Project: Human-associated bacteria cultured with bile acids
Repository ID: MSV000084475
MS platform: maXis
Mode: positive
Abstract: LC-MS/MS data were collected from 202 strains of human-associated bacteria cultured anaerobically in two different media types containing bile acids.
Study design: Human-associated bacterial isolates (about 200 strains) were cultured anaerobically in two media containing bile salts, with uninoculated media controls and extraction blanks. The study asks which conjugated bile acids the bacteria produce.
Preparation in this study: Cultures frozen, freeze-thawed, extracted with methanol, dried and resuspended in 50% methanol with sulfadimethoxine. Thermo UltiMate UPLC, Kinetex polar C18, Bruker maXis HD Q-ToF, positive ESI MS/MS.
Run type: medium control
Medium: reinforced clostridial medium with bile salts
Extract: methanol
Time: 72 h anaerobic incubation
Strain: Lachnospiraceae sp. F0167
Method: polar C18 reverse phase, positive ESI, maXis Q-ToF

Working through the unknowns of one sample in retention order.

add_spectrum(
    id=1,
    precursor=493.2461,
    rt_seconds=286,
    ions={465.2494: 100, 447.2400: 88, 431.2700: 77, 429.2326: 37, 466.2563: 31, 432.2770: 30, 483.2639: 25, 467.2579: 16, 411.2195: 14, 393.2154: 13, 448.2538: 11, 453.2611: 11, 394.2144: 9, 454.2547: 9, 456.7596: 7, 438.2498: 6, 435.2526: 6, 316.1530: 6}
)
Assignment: Tentative composition C27H33N4O5+. A better scan would help confirm this.

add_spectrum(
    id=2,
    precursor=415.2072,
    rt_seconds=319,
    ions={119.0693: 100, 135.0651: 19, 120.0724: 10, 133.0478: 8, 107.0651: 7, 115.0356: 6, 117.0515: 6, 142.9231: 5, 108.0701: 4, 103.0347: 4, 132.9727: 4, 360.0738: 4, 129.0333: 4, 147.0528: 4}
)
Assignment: Tentative composition C22H32NaO6+. A better scan would help confirm this.
Annotated peaks: m/z 115.0356 C3H8NaO3+; m/z 119.0693 C5H11O3+; m/z 129.0333 C9H5O+; m/z 135.0651 C5H11O4+

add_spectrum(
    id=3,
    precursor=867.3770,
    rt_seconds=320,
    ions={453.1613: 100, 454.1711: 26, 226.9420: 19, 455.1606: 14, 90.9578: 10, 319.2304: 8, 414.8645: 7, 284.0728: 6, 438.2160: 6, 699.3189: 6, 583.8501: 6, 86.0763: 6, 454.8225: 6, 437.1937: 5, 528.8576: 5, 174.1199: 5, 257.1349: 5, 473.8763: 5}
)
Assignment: Tentative composition C44H60NaO16+.
Annotated peaks: m/z 257.1349 C11H22NaO5+

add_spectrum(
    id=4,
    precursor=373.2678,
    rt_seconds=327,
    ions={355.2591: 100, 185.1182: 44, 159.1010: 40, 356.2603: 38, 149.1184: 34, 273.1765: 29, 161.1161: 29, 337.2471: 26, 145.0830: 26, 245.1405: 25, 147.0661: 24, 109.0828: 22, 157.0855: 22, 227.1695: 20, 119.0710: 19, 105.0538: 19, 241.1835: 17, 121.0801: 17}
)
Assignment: Tentative composition C19H37N2O5+. A better scan would help confirm this.

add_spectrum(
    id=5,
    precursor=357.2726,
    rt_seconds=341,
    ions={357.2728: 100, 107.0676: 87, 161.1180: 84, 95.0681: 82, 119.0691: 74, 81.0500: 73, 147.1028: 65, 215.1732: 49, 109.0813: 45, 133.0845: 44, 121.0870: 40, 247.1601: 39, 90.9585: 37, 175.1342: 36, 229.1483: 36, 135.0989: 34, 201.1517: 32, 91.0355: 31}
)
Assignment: By mass alone: 161.1180 C8H17O3+. No confident formula. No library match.

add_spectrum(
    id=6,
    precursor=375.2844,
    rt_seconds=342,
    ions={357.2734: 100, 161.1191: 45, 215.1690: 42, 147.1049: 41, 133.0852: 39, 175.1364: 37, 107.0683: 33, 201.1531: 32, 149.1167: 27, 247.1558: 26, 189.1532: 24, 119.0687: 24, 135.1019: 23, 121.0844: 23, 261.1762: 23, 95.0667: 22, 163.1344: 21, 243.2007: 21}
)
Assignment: Mass differences fit H2O to 357.2734. By mass alone: 149.1167 C7H17O3+, 135.1019 C6H15O3+. No confident formula. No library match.

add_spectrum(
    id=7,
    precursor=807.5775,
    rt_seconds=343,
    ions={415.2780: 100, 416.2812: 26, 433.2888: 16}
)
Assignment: Tentative composition C48H80NaO8+. A better scan would help confirm this.

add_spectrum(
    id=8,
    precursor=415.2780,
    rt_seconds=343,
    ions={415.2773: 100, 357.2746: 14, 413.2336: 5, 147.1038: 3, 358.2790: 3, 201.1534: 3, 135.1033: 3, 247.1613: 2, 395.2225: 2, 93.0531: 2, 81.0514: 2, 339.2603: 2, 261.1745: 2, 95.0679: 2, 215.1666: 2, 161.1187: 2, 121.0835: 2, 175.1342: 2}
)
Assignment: No confident formula. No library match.

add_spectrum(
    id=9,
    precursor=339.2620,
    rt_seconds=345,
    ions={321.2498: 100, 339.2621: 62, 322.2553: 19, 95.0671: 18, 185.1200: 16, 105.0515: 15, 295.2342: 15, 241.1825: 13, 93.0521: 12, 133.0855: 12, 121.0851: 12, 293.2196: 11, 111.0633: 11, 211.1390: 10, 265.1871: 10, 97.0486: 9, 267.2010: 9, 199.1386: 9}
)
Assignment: Mass differences fit C2H6O to 293.2196. By mass alone: 121.0851 C5H13O3+. No confident formula. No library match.

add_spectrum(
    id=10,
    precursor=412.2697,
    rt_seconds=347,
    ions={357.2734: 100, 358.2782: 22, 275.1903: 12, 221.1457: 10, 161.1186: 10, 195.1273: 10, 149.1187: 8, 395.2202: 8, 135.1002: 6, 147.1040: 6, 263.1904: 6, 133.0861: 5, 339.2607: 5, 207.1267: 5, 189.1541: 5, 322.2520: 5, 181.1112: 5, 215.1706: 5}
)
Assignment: Tentative composition C22H38NO6+. A better scan would help confirm this. Much of the strong signal is not assigned to this ion.

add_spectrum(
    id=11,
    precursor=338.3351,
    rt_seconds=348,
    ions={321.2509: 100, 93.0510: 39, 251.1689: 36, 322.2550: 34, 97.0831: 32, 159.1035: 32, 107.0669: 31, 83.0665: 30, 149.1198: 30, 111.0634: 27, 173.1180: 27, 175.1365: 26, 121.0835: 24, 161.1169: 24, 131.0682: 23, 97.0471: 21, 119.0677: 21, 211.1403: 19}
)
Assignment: No confident formula. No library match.

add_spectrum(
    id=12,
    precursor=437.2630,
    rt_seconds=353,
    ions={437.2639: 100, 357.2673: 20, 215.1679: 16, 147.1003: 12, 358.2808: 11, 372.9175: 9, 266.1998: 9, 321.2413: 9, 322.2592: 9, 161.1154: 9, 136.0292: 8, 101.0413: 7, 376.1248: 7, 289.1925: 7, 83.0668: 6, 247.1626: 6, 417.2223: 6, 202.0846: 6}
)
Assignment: No confident formula. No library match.

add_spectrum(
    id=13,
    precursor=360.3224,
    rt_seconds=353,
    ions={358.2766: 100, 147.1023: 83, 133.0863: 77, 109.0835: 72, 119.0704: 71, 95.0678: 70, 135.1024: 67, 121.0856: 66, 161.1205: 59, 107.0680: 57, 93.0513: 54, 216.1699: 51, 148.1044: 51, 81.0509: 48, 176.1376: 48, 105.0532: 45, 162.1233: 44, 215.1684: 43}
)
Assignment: Tentative composition C22H43NNaO+. This ion alone may not settle the call. Much of the strong signal is not assigned to this ion.

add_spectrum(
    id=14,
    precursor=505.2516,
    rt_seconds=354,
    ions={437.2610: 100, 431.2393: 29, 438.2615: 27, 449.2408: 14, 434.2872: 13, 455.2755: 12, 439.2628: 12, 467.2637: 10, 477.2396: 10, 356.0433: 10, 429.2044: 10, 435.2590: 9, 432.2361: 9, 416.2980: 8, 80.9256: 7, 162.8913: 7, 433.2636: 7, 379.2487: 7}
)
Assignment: Tentative composition C25H37N4O5S+. A better scan would help confirm this.

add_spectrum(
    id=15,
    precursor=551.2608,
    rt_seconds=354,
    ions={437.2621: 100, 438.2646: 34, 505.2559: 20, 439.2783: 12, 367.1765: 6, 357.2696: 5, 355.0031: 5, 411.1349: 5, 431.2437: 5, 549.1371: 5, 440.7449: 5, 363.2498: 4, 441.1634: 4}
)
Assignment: Tentative composition C30H40NaO8+. A better scan would help confirm this.

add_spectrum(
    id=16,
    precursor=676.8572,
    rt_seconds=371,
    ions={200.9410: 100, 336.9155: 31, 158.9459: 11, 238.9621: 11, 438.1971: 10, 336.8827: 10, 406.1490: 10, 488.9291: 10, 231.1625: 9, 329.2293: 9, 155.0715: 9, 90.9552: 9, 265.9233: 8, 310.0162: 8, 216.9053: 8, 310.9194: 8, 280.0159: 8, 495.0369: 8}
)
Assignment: Reads as inorganic or metal-containing ion.

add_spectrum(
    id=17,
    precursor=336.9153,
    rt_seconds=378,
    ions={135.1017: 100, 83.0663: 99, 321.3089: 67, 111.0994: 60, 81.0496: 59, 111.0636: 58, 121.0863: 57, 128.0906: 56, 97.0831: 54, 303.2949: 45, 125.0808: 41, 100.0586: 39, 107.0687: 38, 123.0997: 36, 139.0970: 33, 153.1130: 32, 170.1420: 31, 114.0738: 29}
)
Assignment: By mass alone: 135.1017 C6H15O3+, 121.0863 C5H13O3+. No confident formula. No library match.

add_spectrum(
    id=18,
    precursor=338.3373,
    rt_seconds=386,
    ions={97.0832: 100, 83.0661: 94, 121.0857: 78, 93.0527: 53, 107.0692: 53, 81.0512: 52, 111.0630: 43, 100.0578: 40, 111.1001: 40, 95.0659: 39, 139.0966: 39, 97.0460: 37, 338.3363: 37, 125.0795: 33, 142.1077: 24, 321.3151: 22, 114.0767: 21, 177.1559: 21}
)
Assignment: By mass alone: 121.0857 C5H13O3+. No confident formula. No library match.

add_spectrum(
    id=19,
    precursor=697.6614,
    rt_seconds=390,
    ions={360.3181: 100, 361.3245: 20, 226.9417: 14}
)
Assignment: Tentative composition C44H86N2NaO2+. A better scan would help confirm this. Much of the strong signal is not assigned to this ion.

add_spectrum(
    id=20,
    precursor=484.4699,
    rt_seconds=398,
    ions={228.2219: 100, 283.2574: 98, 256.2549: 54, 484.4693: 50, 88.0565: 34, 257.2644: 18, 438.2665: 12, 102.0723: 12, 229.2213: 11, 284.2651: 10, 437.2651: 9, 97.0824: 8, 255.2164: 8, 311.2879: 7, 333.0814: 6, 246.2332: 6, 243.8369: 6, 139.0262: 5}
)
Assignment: Tentative composition C30H62NO3+. A better scan would help confirm this. Much of the strong signal is not assigned to this ion.

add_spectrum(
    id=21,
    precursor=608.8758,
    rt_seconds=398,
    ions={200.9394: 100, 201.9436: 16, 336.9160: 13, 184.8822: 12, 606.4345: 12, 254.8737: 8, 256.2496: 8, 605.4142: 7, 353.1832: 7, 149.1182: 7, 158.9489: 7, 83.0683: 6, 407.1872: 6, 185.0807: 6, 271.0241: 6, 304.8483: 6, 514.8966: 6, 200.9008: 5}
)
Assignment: Reads as inorganic or metal-containing ion. A better scan would help confirm this.

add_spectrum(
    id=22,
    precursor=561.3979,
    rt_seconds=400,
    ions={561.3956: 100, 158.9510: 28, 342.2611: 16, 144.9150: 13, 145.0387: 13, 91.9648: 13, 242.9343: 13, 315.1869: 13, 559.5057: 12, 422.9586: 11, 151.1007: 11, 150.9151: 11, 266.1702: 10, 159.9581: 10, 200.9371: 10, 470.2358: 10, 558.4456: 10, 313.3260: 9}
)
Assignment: Tentative composition C28H58NaO9+. A better scan would help confirm this.

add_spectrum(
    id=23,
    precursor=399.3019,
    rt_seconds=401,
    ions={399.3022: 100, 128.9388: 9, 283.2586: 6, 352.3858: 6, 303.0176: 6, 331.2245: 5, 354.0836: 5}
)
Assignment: Tentative composition C25H39N2O2+. A better scan would help confirm this.

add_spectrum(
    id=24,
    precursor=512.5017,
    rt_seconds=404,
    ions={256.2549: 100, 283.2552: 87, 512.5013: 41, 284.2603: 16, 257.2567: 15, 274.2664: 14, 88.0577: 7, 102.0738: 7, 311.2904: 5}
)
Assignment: Ion formula C32H66NO3+; adduct and structure open. A better scan would help confirm this. Much of the strong signal is not assigned to this ion.

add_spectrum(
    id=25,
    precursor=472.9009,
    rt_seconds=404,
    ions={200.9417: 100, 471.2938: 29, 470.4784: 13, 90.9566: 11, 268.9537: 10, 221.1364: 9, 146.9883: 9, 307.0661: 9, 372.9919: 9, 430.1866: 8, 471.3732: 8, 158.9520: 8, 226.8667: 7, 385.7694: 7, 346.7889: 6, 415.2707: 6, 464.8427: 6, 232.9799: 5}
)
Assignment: Reads as inorganic or metal-containing ion. A better scan would help confirm this.
